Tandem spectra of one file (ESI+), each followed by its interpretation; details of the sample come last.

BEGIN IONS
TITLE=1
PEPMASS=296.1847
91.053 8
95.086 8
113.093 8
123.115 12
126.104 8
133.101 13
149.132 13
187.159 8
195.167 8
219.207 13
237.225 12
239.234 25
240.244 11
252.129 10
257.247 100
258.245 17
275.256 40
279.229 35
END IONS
Ion formula probably C16H26NO4+. This scan alone may not settle the call. Much of the strong signal is not assigned to this ion. Elutes at 378 s.

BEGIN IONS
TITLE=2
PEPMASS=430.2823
133.083 17 C6H13O3+
133.106 8
148.104 10
151.094 18 C6H15O4+
158.008 8
173.134 9 C10H21S+
197.128 10
215.018 10
270.195 9
278.098 9
283.225 9 C17H31O3+
304.121 9
308.132 8
329.692 16
333.298 100 C19H41O4+ loss of H3NO3S
334.303 27
348.738 10
416.183 10
END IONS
Ion formula probably C19H44NO7S+. This ion alone may not settle the call. Elutes at 407 s.

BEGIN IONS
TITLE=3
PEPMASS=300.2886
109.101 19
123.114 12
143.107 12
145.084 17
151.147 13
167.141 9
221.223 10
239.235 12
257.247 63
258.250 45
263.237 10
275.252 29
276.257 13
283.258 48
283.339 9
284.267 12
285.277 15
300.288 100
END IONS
Ion formula probably C18H38NO2+. Elutes at 404 s.

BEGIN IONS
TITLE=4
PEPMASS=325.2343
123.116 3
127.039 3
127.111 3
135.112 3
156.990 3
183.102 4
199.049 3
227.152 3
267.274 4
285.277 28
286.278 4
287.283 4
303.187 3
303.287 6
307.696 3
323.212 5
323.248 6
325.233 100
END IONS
Ion formula probably C17H34NaO4+. This ion alone may not settle the call. Elutes at 390 s.

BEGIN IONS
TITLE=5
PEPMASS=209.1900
91.054 9 C7H7+
94.073 7
95.084 14 C7H11+
100.082 8
111.115 12 C8H15+ loss of C6H10O
121.100 8 C9H13+ loss of C5H12O
123.117 14 C9H15+ loss of C5H10O
124.117 12
135.116 20 C10H15+ loss of C4H10O
136.120 9
137.130 10
149.129 12
154.126 7
163.148 7 C12H19+ loss of C2H6O
172.123 8
191.177 100 C14H23+ loss of H2O
192.180 13
209.190 85 precursor
END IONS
C14H25O+; most likely C14H24O as [M+H]+. No structure assigned. Elutes at 391 s.

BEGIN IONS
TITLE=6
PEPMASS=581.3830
97.064 8 C6H9O+
102.073 8
118.041 14
133.064 28 C9H9O+ from *C=Cc1ccc(OC)cc1
133.085 15
161.058 77 C10H9O2+ from *C(=O)C=Cc1ccc(OC)cc1
162.064 22
179.070 100 C10H11O3+ from *OC(=O)C=Cc1ccc(OC)cc1
180.079 10
200.795 7
228.794 8
255.146 7
289.209 10
291.192 28 C18H27O3+
292.208 8
296.146 8
301.215 34 C20H29O2+
311.295 8 C20H39O2+
END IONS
Likely Octinoxate, CCCCC(CC)COC(=O)C=Cc1ccc(OC)cc1 (C18H26O3, [2M+H]+). Class: Cinnamic acids and derivatives. This ion alone may not settle the call. Elutes at 434 s.

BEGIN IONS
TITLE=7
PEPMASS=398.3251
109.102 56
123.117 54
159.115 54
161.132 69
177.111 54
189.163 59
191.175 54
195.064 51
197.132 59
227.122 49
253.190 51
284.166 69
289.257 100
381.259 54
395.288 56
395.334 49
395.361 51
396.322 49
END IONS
Composition C23H44NO4+; not identified further. This ion alone may not settle the call. Elutes at 420 s.

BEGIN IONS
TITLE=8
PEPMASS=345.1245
95.087 10
105.031 13
105.069 12 C8H9+
118.076 18
119.079 10
125.975 9
129.054 14 C6H9O3+
135.043 100 C8H7O2+
136.044 10
161.094 50 C11H13O+
162.102 15
163.074 89 C10H11O2+
164.075 12
227.020 10
265.258 10
302.149 21
326.338 12
343.289 10
END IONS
Ion formula probably C20H22ClO3+. Elutes at 378 s.
Candidates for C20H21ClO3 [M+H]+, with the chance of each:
  38% COc1ccc(C(=O)C(Cl)C(=O)c2ccc(C(C)(C)C)cc2)cc1
  62% other

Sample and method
Organism: Homo sapiens
Acquired on: maXis
Study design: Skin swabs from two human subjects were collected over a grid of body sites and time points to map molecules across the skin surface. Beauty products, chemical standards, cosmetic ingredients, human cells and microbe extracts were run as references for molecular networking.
Material: skin swab
Project: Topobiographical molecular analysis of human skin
